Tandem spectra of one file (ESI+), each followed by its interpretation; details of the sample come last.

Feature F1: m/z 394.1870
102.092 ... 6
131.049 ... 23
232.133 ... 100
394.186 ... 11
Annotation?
Ion C20H28NO7+, likely [M+H]+ of C20H27NO7; structure open. Elutes at 645 s.
Annotated peaks: 102.092 C5H12NO+; 131.049 C9H7O+; 232.133 C14H18NO2+; 394.186 precursor

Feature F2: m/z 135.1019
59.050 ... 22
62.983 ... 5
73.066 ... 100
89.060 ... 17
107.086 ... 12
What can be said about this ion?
Tentatively 2-(2-Ethoxyethoxy)ethanol, CCOCCOCCO or a related isomer (C6H14O3, [M+H]+). Elutes at 666 s.
Annotated peaks: 59.050 C3H7O+ (loss of C3H8O2); 73.066 C4H9O+ (loss of C2H6O2); 89.060 C4H9O2+ (loss of C2H6O)
Chance of each structure for C6H14O3 [M+H]+: 2-(2-Ethoxyethoxy)ethanol, CCOCCOCCO: 47%; something else: 53%

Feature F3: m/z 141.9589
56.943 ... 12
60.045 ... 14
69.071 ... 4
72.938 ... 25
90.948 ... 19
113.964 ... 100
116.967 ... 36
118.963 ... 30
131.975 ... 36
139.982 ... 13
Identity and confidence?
Likely inorganic or metal-containing ion. Elutes at 666 s.

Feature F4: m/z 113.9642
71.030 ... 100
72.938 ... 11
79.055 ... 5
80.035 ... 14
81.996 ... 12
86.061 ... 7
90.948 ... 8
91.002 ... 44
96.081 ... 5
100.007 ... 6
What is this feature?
Unknown. Elutes at 667 s.

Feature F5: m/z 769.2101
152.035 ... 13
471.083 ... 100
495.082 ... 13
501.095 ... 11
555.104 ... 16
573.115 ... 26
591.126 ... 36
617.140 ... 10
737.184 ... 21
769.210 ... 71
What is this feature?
Precursor loses CH4O to 737.184. Elutes at 677 s.

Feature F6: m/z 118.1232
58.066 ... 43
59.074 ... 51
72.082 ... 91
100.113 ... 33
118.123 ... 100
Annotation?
Likely N,N-Diethylethanolamine, CCN(CC)CCO (C6H15NO, [M+H]+). Elutes at 678 s.
Annotated peaks: 58.066 C3H8N+ (loss of C3H8O); 72.082 C4H10N+ (loss of C2H6O); 100.113 C6H14N+ (loss of H2O); 118.123 precursor
Chance of each structure for C6H15NO [M+H]+: N,N-Diethylethanolamine, CCN(CC)CCO: 80%; something else: 20%

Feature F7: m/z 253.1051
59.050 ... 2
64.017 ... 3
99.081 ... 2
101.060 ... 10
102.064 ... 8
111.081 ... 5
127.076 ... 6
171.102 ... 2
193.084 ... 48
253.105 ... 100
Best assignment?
Ion formula probably C11H18NaO5+. Elutes at 681 s.
Annotated peaks: 59.050 C3H7O+; 99.081 C6H11O+; 101.060 C5H9O2+; 111.081 C7H11O+; 127.076 C7H11O2+; 193.084 C9H14NaO3+ (loss of C2H4O2); 253.105 precursor

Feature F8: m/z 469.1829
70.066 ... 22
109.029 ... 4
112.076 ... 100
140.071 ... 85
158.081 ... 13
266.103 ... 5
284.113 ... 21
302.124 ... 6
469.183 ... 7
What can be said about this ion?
Formula candidates: C21H29N2O10+ 0.70. Assuming C21H29N2O10+: fragment formulas: 302.124 C13H20NO7+, 284.113 C13H18NO6+, 266.103 C13H16NO5+, 158.081 C7H12NO3+, 140.071 C7H10NO2+, 112.076 C6H10NO+, 109.029 C6H5O2+, 70.066 C4H8N+. Elutes at 746 s.

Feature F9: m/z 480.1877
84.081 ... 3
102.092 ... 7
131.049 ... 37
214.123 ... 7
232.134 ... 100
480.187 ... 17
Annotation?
Formula candidates: C23H30NO10+ 0.86. Assuming C23H30NO10+: assigned ions: 232.134 C14H18NO2+, 214.123 C14H16NO+, 131.049 C9H7O+. Elutes at 755 s.

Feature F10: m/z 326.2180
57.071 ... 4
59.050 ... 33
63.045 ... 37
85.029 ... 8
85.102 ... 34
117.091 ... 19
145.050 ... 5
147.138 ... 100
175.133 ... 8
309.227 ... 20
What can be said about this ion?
Ion formula probably C14H32NO7+. Elutes at 757 s.
Annotated peaks: 59.050 C3H7O+; 63.045 C2H7O2+; 85.029 C4H5O2+; 85.102 C6H13+; 117.091 C6H13O2+; 145.050 C6H9O4+; 147.138 C8H19O2+; 175.133 C9H19O3+

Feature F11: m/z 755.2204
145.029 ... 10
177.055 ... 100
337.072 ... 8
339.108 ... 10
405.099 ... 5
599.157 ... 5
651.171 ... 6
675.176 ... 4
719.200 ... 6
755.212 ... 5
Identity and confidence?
Ion C37H39O17+, likely [M+H]+ of C37H38O17; structure open. Elutes at 762 s.
Annotated peaks: 145.029 C9H5O2+; 177.055 C10H9O3+; 337.072 C19H13O6+; 339.108 C16H19O8+; 405.099 C23H17O7+; 651.171 C33H31O14+; 719.200 C37H35O15+ (loss of 2 H2O); 755.212 precursor

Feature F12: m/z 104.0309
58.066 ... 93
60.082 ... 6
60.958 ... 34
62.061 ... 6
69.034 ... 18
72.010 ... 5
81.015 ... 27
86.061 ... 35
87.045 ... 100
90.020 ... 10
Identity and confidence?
Not annotated. Elutes at 768 s.

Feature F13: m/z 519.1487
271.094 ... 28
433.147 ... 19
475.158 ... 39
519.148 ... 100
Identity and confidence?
Ion formula probably C23H28NaO12+. Elutes at 800 s.
Annotated peaks: 271.094 C14H16NaO4+; 433.147 C20H26NaO9+ (loss of C3H2O3); 475.158 C22H28NaO10+ (loss of CO2); 519.148 precursor

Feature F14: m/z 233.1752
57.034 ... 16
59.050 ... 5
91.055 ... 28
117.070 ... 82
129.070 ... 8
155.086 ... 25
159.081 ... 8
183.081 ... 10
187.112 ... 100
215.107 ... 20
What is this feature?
Composition C12H25O4+; not identified further. A better scan would help confirm this. Elutes at 811 s.

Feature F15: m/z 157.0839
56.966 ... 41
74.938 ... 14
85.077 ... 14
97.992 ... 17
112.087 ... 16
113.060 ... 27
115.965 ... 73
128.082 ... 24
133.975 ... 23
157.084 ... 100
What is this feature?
Composition C6H14NaO3+; not identified further. Another ion of the same compound would help confirm this. Elutes at 838 s.

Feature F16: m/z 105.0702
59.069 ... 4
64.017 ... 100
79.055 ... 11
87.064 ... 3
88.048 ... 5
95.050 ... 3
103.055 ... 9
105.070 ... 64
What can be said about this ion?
Ion formula probably C8H9+. May be an in-source fragment. Some main peaks are unassigned, so the spectrum may be mixed. Elutes at 847 s.

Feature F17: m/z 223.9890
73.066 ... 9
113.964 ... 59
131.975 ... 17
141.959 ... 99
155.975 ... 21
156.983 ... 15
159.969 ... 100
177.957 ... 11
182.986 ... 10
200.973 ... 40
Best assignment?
Likely inorganic or metal-containing ion. Elutes at 880 s.

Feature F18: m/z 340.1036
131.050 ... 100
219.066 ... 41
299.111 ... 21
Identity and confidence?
Ion formula probably C15H18NO8+. Elutes at 886 s.
Annotated peaks: 131.050 C9H7O+; 219.066 C12H11O4+

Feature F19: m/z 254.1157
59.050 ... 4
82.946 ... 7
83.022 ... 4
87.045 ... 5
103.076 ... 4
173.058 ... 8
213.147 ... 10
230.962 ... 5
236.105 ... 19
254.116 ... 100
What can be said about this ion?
Precursor loses H2O to 236.105. Small ions: 103.076 C5H11O2+, 87.045 C4H7O2+. Elutes at 889 s.

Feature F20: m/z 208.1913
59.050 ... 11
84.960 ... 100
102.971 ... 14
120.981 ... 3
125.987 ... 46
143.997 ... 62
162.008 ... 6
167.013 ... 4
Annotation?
Ion formula probably C10H26NO3+. A better scan would help confirm this. Some main peaks are unassigned, so the spectrum may be mixed. Elutes at 903 s.

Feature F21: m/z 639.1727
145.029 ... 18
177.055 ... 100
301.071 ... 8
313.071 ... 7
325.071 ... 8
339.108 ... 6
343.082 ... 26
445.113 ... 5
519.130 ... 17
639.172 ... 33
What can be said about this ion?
Tentatively Isoscoparin 2''-O-ferulate, COc1cc(C=CC(=O)OC2C(c3c(O)cc4oc(-c5ccc(O)c(OC)c5)cc(=O)c4c3O)OC(CO)C(O)C2O)ccc1O or a related isomer (C32H30O14, [M+H]+). Elutes at 925 s.
Annotated peaks: 145.029 C9H5O2+; 177.055 C10H9O3+; 301.071 C16H13O6+; 313.071 C17H13O6+; 325.071 C18H13O6+; 339.108 C16H19O8+; 343.082 C18H15O7+; 445.113 C22H21O10+; 519.130 C28H23O10+; 639.172 precursor
Chance of each structure for C32H30O14 [M+H]+: Isoscoparin 2''-O-ferulate, COc1cc(C=CC(=O)OC2C(c3c(O)cc4oc(-c5ccc(O)c(OC)c5)cc(=O)c4c3O)OC(CO)C(O)C2O)ccc1O: 10%; COc1cc(C=CC(=O)OCC2OC(c3c(O)cc4oc(-c5ccc(O)c(OC)c5)cc(=O)c4c3O)C(O)C(O)C2O)ccc1O (in silico): 3%; something else: 87%

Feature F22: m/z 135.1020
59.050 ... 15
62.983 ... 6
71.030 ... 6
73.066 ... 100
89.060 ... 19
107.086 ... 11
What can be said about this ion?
Tentatively 2-(2-Ethoxyethoxy)ethanol, CCOCCOCCO or a related isomer (C6H14O3, [M+H]+). Elutes at 929 s.
Annotated peaks: 59.050 C3H7O+ (loss of C3H8O2); 73.066 C4H9O+ (loss of C2H6O2); 89.060 C4H9O2+ (loss of C2H6O)
Chance of each structure for C6H14O3 [M+H]+: 2-(2-Ethoxyethoxy)ethanol, CCOCCOCCO: 47%; something else: 53%

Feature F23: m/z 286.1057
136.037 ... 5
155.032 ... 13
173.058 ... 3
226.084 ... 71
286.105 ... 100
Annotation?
Ion formula probably C14H17NNaO4+. Elutes at 969 s.
Annotated peaks: 136.037 C5H7NNaO2+; 155.032 C5H8NaO4+; 226.084 C12H13NNaO2+ (loss of C2H4O2); 286.105 precursor

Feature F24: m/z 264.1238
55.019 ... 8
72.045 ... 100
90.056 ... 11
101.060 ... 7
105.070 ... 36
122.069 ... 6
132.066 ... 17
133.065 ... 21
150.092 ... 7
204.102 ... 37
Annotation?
Ion C14H18NO4+, likely [M+H]+ of C14H17NO4; structure open. Elutes at 970 s.
Annotated peaks: 55.019 C3H3O+; 72.045 C3H6NO+; 90.056 C3H8NO2+; 101.060 C5H9O2+; 105.070 C8H9+; 132.066 C5H10NO3+; 133.065 C9H9O+; 150.092 C9H12NO+; 204.102 C12H14NO2+ (loss of C2H4O2)

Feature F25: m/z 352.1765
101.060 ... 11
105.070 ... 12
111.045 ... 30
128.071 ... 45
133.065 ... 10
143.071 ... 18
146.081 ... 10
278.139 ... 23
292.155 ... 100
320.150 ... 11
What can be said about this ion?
Ion C18H26NO6+, likely [M+H]+ of C18H25NO6; structure open. Elutes at 979 s.
Annotated peaks: 101.060 C5H9O2+; 105.070 C8H9+; 111.045 C6H7O2+; 128.071 C6H10NO2+; 133.065 C9H9O+; 143.071 C7H11O3+; 146.081 C6H12NO3+; 278.139 C15H20NO4+ (loss of C3H6O2); 292.155 C16H22NO4+ (loss of C2H4O2); 320.150 C17H22NO5+ (loss of CH4O)

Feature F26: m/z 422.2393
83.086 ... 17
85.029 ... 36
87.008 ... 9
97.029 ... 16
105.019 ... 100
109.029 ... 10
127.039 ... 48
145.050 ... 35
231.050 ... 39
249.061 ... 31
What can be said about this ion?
Ion C19H36NO9+, likely [M+NH4]+ of C19H32O9; structure open. Elutes at 1069 s.
Annotated peaks: 83.086 C6H11+; 85.029 C4H5O2+; 87.008 C3H3O3+; 97.029 C5H5O2+; 105.019 C3H5O4+; 109.029 C6H5O2+; 127.039 C6H7O3+; 145.050 C6H9O4+; 231.050 C9H11O7+; 249.061 C9H13O8+
Chance of each structure for C19H32O9 [M+NH4]+: CC(C)=CCCC(C)CCOC1OC(COC(=O)CC(=O)O)C(O)C(O)C1O: 34%; something else: 66%

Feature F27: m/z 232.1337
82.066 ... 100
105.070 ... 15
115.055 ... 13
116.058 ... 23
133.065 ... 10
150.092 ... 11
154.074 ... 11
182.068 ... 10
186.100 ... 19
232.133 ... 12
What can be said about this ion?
Ion C14H18NO2+, likely [M+H]+ of C14H17NO2; structure open. Elutes at 1113 s.
Annotated peaks: 82.066 C5H8N+; 105.070 C8H9+; 115.055 C9H7+; 133.065 C9H9O+ (loss of C5H9NO); 150.092 C9H12NO+ (loss of C5H6O); 232.133 precursor

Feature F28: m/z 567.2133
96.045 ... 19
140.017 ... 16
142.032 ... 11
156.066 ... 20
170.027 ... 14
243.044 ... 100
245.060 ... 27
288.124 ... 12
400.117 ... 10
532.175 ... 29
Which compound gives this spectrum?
Formula candidates: C25H35N4O9S+ 0.12. Precursor loses H2O + NH3 to 532.175. Small ions: 156.066 C7H10NO3+, 96.045 C5H6NO+. Elutes at 1117 s.

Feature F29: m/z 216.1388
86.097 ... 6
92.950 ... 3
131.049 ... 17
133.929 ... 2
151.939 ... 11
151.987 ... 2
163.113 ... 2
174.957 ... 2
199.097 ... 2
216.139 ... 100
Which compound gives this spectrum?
Ion formula probably C14H18NO+. The call may need more than this one scan. Elutes at 1120 s.
Annotated peaks: 86.097 C5H12N+; 131.049 C9H7O+ (loss of C5H11N); 163.113 C11H15O+ (loss of C3H3N); 216.139 precursor
Chance of each structure for C14H17NO [M+H]+: N-Cinnamoylpiperidine, O=C(C=Cc1ccccc1)N1CCCCC1: 47%; something else: 53%

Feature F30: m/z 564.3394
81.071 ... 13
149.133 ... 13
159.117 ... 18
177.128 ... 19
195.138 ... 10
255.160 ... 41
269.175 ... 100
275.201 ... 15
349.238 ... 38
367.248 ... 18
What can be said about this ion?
Ion formula probably C27H50NO11+. The call may need more than this one scan. Elutes at 1125 s.
Annotated peaks: 81.071 C6H9+; 149.133 C11H17+; 159.117 C12H15+; 177.128 C12H17O+; 195.138 C12H19O2+; 255.160 C14H23O4+; 269.175 C15H25O4+; 275.201 C18H27O2+; 367.248 C21H35O5+

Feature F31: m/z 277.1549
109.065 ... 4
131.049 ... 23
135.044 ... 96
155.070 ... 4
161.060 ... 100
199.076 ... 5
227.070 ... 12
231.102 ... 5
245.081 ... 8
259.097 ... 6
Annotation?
Likely calcium adduct ion: CaC9H25N4O3+. Elutes at 1170 s.

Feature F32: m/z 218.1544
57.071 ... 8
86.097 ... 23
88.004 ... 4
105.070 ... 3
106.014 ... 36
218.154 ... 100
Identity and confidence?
Ion formula probably C14H20NO+. Elutes at 1188 s.

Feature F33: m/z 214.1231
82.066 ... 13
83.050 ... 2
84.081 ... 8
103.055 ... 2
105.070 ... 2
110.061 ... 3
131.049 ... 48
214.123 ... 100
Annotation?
Ion C14H16NO+, likely [M+H]+ of C14H15NO; structure open. Elutes at 1195 s.
Annotated peaks: 82.066 C5H8N+; 84.081 C5H10N+; 103.055 C8H7+; 110.061 C6H8NO+; 131.049 C9H7O+ (loss of C5H9N); 214.123 precursor
Chance of each structure for C14H15NO [M+H]+: 1-(3,4-dihydro-2H-pyridin-1-yl)-3-phenylprop-2-en-1-one, O=C(C=Cc1ccccc1)N1C=CCCC1: 7%; N-pent-4-ynyl-3-phenylprop-2-enamide, C#CCCCNC(=O)C=Cc1ccccc1: 4%; something else: 89%

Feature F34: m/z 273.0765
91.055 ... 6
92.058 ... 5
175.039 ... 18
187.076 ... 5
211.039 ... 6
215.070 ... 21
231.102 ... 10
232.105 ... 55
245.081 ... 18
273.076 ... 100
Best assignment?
Composition C15H13O5+; not identified further. Elutes at 1208 s.
Annotated peaks: 91.055 C7H7+; 175.039 C10H7O3+ (loss of C5H6O2); 187.076 C12H11O2+ (loss of C3H2O3); 211.039 C13H7O3+ (loss of C2H6O2); 215.070 C13H11O3+ (loss of C2H2O2); 245.081 C14H13O4+ (loss of CO); 273.076 precursor

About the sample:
Organism or sample type: Piper methysticum
MS platform: Q Exactive
Strain: Honokane
Material: leaf
Title: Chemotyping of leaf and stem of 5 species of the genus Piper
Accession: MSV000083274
